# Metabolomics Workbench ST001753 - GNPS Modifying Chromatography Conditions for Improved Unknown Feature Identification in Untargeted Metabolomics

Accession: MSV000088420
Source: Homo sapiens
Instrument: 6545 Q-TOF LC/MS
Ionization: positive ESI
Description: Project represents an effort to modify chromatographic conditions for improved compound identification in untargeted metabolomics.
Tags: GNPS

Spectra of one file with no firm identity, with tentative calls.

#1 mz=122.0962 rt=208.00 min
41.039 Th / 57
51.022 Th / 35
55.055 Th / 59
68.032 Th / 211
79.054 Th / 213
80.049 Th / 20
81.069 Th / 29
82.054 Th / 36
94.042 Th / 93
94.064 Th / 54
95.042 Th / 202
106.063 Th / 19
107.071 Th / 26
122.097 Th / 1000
The ion is C8H12N+.

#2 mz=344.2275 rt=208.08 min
45.035 Th / 527
69.070 Th / 96 [C5H9+]
88.076 Th / 122
89.059 Th / 1000 [C4H9O2+]
96.053 Th / 157
111.077 Th / 168
115.056 Th / 139
133.086 Th / 673 [C6H13O3+]
149.133 Th / 134 [C11H17+]
159.081 Th / 84
177.113 Th / 168 [C8H17O4+]
213.109 Th / 94
272.237 Th / 107
327.192 Th / 101
Tentatively heptaethylene glycol, OCCOCCOCCOCCOCCOCCOCCO (C14H30O8, [M+NH4]+).
Ranked candidates for C14H30O8 [M+NH4]+: heptaethylene glycol, OCCOCCOCCOCCOCCOCCOCCO (0.61); something else (0.39)

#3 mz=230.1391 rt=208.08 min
44.050 Th / 58 [C2H6N+]
57.069 Th / 16 [C4H9+]
66.033 Th / 49 [C4H4N+]
71.086 Th / 46 [C5H11+]
107.060 Th / 70 [C6H7N2+]
124.086 Th / 201 [C6H10N3+]
125.096 Th / 49
131.058 Th / 48
147.091 Th / 33 [C9H11N2+ (loss of C3H5N3)]
148.086 Th / 231 [C8H10N3+ (loss of C4H6N2)]
149.081 Th / 45 [C7H9N4+ (loss of C5H7N)]
172.087 Th / 45 [C10H10N3+ (loss of C2H6N2)]
174.093 Th / 22
230.139 Th / 1000 [precursor]
The ion is C12H16N5+. Class: Diazines. This scan alone may not settle the call.

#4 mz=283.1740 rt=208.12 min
45.034 Th / 1000 [C2H5O+]
73.029 Th / 60 [C3H5O2+]
73.039 Th / 76
79.053 Th / 62
83.085 Th / 32
89.060 Th / 726 [C4H9O2+]
107.084 Th / 69
123.082 Th / 34
123.112 Th / 37
133.082 Th / 102
177.087 Th / 70
219.169 Th / 58
238.235 Th / 63
241.091 Th / 46
Tentatively Hexaethylene glycol, OCCOCCOCCOCCOCCOCCO (C12H26O7, [M+H]+). This spectrum alone may not be enough to confirm it.
Ranked candidates for C12H26O7 [M+H]+: Hexaethylene glycol, OCCOCCOCCOCCOCCOCCO (0.51); something else (0.49)

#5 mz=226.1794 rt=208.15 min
41.039 Th / 251 [C3H5+]
43.018 Th / 284 [C2H3O+]
44.013 Th / 244 [CH2NO+]
56.050 Th / 285 [C3H6N+]
57.070 Th / 235 [C4H9+]
67.055 Th / 273 [C5H7+]
79.053 Th / 463 [C6H7+]
81.070 Th / 1000 [C6H9+]
83.048 Th / 249 [C5H7O+]
83.086 Th / 439 [C6H11+]
93.069 Th / 990 [C7H9+]
95.085 Th / 248 [C7H11+]
107.084 Th / 408 [C8H11+]
109.099 Th / 253
Likely formula C13H23NO2 ([M+H]+, ion C13H24NO2+). This scan alone may not settle the call.

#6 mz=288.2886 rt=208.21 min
43.017 Th / 76 [C2H3O+]
43.055 Th / 144 [C3H7+]
45.045 Th / 72
57.069 Th / 104 [C4H9+]
71.086 Th / 163 [C5H11+]
85.102 Th / 93
88.074 Th / 47
106.086 Th / 449 [C4H12NO2+]
112.113 Th / 66
115.075 Th / 57 [C6H11O2+]
205.119 Th / 74
227.108 Th / 99
270.280 Th / 90 [C17H36NO+ (loss of H2O)]
288.288 Th / 1000 [precursor]
Best ion formula, uncertain: C17H38NO2+.

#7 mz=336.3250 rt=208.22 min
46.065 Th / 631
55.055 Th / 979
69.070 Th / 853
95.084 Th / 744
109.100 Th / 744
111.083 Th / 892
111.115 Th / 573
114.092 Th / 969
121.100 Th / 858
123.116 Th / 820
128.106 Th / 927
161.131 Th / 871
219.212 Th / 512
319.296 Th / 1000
Best ion formula, uncertain: C22H42NO+.

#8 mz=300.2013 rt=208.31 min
43.018 Th / 78 [C2H3O+]
45.034 Th / 1000 [C2H5O+]
89.059 Th / 818 [C4H9O2+ (*CCOCCO)]
109.101 Th / 276 [C8H13+]
114.069 Th / 63
115.075 Th / 56 [C6H11O2+]
121.098 Th / 84
133.086 Th / 752 [C6H13O3+ (*CCOCCOCCO)]
177.112 Th / 70
210.187 Th / 69
220.172 Th / 53
255.143 Th / 42 [C10H23O7+ (loss of C2H7N)]
272.200 Th / 85
283.110 Th / 45
[M+NH4]+ of C12H26O7, probably Hexaethylene glycol, OCCOCCOCCOCCOCCOCCO.
Ranked candidates for C12H26O7 [M+NH4]+: Hexaethylene glycol, OCCOCCOCCOCCOCCOCCO (0.88); something else (0.12)

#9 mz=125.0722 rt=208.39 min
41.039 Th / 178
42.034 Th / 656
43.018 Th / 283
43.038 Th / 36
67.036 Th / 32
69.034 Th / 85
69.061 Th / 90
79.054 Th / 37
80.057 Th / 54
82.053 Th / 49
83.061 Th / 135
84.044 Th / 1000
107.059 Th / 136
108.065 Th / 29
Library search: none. No formula scored well. Mass differences fit C2H2O to 83.061. Small ions: 84.044 C4H6NO+, 83.061 C4H7N2+, 43.018 C2H3O+, 42.034 C2H4N+, 41.039 C3H5+. Commonly read as 84.044 (glutamate or glutamine fragment), though other structures fit.

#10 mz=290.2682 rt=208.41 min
43.018 Th / 95 [C2H3O+]
44.050 Th / 66 [C2H6N+]
56.049 Th / 154 [C3H6N+]
58.065 Th / 143 [C3H8N+]
69.068 Th / 57
74.061 Th / 111 [C3H8NO+]
88.076 Th / 151 [C4H10NO+]
118.085 Th / 57
122.083 Th / 88
136.061 Th / 74
216.987 Th / 96
219.171 Th / 180
242.247 Th / 893 [C15H32NO+ (loss of CH4O2)]
290.269 Th / 1000 [precursor]
[M+H]+ of C16H35NO3; a weak lead is N,N-bis(2-hydroxyethyl)dodecan-1-amine oxide, CCCCCCCCCCCC[N+]([O-])(CCO)CCO or something close to it. Class: Organonitrogen compounds.
Ranked candidates for C16H35NO3 [M+H]+: N,N-bis(2-hydroxyethyl)dodecan-1-amine oxide, CCCCCCCCCCCC[N+]([O-])(CCO)CCO (0.59); something else (0.41)

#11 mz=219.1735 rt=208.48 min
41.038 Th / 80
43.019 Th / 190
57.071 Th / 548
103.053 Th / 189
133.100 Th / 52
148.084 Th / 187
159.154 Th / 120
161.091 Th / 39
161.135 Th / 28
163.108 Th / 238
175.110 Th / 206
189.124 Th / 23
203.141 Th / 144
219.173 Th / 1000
Best ion formula, uncertain: C15H23O+. This scan alone may not settle the call.

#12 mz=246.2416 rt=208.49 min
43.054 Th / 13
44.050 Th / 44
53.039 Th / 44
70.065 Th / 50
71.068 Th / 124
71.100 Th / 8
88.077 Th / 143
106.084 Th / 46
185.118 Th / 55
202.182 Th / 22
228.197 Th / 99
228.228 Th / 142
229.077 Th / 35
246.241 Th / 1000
The ion is C14H32NO2+.

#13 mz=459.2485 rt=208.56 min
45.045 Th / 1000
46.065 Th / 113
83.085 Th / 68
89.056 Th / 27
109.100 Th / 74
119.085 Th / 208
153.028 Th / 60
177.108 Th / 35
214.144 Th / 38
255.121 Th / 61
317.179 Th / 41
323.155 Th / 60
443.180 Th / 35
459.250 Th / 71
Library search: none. No formula scored well. Small ions: 119.085 C9H11+, 83.085 C6H11+, 46.065 C2H8N+.

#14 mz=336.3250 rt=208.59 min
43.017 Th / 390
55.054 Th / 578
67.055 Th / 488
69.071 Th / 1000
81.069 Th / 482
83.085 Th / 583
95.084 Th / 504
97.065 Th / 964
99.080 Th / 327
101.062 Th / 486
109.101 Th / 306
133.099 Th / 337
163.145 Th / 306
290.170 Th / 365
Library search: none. Tentative formulas, best first: C22H42NO+ 0.57. If right, neutral C22H41NO, [M+H]+. Under C22H42NO+: assigned ions: 109.101 C8H13+, 99.080 C6H11O+, 97.065 C6H9O+, 83.085 C6H11+, 81.069 C6H9+, 69.071 C5H9+, 67.055 C5H7+, 55.054 C4H7+, 43.017 C2H3O+.

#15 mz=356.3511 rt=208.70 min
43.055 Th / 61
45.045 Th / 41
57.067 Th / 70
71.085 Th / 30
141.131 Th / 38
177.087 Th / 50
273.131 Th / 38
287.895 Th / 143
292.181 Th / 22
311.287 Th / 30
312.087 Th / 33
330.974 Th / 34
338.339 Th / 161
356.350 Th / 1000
Likely formula C22H45NO2 ([M+H]+, ion C22H46NO2+).
